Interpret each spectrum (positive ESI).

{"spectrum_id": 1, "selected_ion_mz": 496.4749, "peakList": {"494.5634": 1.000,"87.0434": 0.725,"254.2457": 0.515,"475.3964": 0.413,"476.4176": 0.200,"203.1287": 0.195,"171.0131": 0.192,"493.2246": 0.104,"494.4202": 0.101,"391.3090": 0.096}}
Small ions: 87.0434 C4H7O2+. No formula scored well. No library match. RT 9.9 min.

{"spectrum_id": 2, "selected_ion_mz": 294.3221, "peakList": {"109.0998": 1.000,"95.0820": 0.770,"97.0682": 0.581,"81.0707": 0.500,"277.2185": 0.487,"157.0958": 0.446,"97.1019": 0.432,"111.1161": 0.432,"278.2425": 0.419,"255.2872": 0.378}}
Small ions: 81.0707 C6H9+. No formula scored well. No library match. RT 9.8 min.

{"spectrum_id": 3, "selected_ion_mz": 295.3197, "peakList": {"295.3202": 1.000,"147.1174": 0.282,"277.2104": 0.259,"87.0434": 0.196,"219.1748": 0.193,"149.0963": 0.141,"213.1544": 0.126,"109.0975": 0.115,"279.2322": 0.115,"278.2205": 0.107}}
Small ions: 87.0434 C4H7O2+. No formula scored well. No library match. RT 10.1 min.

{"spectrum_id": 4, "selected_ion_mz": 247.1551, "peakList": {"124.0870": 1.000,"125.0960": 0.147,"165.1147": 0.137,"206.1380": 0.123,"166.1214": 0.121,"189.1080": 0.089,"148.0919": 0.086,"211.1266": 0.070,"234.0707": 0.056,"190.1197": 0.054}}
Ranked ion formulas (unconfirmed): C13H19N4O+, score 0.50; C12H23O5+, score 0.13. If right, neutral C13H18N4O, [M+H]+. Under C13H19N4O+: main product ions: 166.1214 C10H16NO+, 125.0960 C8H13O+, 124.0870 C6H10N3+. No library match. RT 10.5 min.

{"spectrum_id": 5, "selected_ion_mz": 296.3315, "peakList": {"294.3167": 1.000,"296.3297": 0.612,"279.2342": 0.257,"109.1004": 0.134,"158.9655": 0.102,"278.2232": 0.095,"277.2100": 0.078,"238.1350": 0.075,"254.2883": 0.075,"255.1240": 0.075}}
Ion formula probably C20H42N+. RT 10.0 min.

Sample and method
Acquired on: maXis
Study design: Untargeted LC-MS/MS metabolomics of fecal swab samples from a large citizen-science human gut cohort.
This injection: run type: blank
Title: AmericanGut3K dataset
